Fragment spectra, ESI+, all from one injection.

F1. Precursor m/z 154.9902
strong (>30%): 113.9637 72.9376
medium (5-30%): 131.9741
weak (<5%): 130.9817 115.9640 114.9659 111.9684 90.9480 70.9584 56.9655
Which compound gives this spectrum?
Likely inorganic or metal-containing ion. Eluted at 2051 s.

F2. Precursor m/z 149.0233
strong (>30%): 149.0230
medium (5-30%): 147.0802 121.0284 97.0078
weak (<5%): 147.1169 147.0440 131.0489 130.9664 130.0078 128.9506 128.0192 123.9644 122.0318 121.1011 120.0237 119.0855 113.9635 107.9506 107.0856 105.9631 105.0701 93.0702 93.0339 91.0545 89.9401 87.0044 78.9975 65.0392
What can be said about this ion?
Ion formula C8H5O3+; adduct and structure open. Eluted at 2058 s.

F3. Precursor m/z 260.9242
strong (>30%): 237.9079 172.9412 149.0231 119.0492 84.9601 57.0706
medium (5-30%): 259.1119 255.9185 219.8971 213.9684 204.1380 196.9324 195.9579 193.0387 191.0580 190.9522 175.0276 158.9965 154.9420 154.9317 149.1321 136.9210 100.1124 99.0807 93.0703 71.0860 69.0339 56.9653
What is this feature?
Unknown. Eluted at 2060 s.

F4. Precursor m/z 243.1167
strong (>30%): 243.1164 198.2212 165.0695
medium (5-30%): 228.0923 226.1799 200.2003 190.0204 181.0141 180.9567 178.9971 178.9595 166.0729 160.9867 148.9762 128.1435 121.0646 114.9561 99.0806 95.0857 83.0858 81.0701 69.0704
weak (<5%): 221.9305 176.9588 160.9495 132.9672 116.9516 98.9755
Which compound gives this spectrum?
Tentative composition C19H15+. Eluted at 2056 s.

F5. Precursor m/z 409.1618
strong (>30%): 409.1613 [C22H26NaO6+ (precursor)]
medium (5-30%): 361.0209 199.1320
weak (<5%): 184.7877 109.0649 [C7H9O+] 105.0701 [C8H9+] 101.0598 [C5H9O2+] 81.0703 [C6H9+] 79.0548 [C6H7+] 69.0339 [C4H5O+] 59.0499 [C3H7O+] 55.0547 [C4H7+]
What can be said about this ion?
Tentative composition C22H26NaO6+. Eluted at 2057 s.

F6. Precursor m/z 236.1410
strong (>30%): 236.1407 [C11H23ClNO2+ (precursor)] 142.1224 [C8H16NO+ (C3H7ClO lost)] 136.0522 [C5H11ClNO+ (C6H12O lost)]
medium (5-30%): 180.0780 [C7H15ClNO2+ (C4H8 lost)] 143.1259 138.0491 123.1168 [C9H15+ (C2H8ClNO2 lost)] 96.0213 [C2H7ClNO+ (C9H16O lost)] 57.0706 [C4H9+ (C7H14ClNO2 lost)]
weak (<5%): 234.1838 179.1064 137.0558 95.0860 81.0702
What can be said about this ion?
Tentative composition C11H23ClNO2+. This scan alone may not settle the call. Eluted at 2058 s.
Structure candidates for C11H22ClNO2 [M+H]+, most likely first: CC1(C)CC(O)CC(C)(C)N1OCCCl (in silico) 12%; not listed 88%

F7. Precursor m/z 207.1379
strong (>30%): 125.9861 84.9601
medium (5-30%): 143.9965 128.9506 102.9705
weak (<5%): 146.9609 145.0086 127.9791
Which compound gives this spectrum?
Tentative composition C13H19O2+. The call may need more than this one scan. Much of the strong signal is not assigned to this ion. Eluted at 2057 s.

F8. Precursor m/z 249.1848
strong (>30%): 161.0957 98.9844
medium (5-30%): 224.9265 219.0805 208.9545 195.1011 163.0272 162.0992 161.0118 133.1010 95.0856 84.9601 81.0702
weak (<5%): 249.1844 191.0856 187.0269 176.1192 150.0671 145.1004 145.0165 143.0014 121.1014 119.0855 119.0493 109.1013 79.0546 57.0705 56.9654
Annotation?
C16H25O2+; most likely C16H24O2 as [M+H]+. No structure assigned. Much of the strong signal is not assigned to this ion. Eluted at 2060 s.

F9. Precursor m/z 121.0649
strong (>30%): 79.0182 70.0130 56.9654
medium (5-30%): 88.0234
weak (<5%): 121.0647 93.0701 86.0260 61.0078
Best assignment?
Ion formula C8H9O+; adduct and structure open. Much of the strong signal is not assigned to this ion. Eluted at 2054 s.

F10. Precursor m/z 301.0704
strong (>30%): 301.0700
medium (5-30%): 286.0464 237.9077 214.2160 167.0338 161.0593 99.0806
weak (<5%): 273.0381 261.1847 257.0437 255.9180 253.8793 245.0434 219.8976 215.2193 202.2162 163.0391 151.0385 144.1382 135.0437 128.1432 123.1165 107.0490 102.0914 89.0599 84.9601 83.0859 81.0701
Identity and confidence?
Ion formula C16H13O6+; adduct and structure open. Eluted at 2052 s.

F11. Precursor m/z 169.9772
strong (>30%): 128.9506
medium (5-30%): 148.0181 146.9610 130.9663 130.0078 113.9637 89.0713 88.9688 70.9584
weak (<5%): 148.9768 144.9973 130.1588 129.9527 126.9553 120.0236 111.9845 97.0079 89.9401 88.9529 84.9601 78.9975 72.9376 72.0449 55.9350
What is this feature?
Likely inorganic or metal-containing ion. Eluted at 2049 s.

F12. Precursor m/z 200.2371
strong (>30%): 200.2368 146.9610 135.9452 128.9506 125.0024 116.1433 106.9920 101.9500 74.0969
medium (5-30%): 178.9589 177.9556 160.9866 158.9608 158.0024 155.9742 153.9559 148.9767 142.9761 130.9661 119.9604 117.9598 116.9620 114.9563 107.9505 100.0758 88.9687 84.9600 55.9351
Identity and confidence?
Tentative composition C13H30N+. Much of the strong signal is not assigned to this ion. Eluted at 2055 s.

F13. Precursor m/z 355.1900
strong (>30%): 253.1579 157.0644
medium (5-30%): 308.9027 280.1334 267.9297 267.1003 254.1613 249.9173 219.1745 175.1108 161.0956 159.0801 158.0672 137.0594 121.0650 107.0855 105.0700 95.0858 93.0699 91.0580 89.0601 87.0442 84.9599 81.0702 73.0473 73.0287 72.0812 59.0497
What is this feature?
C22H27O4+; most likely C22H26O4 as [M+H]+. No structure assigned. Eluted at 2052 s.

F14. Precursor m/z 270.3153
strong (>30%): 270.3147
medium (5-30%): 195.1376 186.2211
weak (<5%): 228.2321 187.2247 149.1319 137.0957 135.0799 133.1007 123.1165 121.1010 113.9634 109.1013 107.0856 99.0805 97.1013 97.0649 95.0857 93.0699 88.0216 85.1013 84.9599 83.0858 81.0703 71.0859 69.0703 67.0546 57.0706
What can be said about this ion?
Tentative composition C18H40N+. Eluted at 2053 s.

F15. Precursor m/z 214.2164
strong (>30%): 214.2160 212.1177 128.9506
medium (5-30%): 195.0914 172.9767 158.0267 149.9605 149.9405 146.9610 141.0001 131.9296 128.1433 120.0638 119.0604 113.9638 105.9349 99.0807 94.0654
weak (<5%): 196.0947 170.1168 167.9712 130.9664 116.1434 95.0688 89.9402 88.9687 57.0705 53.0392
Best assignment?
Tentative composition C13H28NO+. Much of the strong signal is not assigned to this ion. Eluted at 2050 s.

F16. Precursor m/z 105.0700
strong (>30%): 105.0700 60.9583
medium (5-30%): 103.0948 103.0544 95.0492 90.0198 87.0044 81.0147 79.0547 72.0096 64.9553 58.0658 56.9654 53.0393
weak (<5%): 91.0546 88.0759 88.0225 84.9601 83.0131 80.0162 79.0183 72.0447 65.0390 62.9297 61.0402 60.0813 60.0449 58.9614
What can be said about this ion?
Ion formula C8H9+; adduct and structure open. Eluted at 2056 s.

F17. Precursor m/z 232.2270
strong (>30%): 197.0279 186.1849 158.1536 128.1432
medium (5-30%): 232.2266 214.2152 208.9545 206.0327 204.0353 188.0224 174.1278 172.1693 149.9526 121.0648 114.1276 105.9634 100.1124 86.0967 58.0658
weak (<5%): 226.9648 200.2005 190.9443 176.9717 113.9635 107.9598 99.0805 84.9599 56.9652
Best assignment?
Tentative composition C13H30NO2+. Eluted at 2061 s.

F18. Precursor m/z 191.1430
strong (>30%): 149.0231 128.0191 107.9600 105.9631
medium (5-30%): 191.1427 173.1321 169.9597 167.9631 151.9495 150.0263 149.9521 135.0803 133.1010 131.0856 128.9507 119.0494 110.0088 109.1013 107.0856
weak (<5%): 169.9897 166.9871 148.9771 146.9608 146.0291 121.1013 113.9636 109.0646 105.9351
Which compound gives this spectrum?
Tentative composition C13H19O+. Much of the strong signal is not assigned to this ion. Eluted at 2050 s.

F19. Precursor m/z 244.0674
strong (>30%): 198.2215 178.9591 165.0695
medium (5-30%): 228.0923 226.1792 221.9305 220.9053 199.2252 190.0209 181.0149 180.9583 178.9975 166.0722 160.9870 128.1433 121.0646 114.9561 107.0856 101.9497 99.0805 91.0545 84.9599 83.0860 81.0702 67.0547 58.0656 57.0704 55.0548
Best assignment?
Small ions: 121.0646 C8H9O+. Eluted at 2049 s.

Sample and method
Sample origin: Nelumbo nucifera
Acquired on: Q Exactive
Study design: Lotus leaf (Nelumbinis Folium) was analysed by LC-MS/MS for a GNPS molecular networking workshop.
Method: Q Exactive
Material: leaf
Project: Workshop molecular network
Keywords: Lotus leaf (Nelumbinis Folium), GNPS
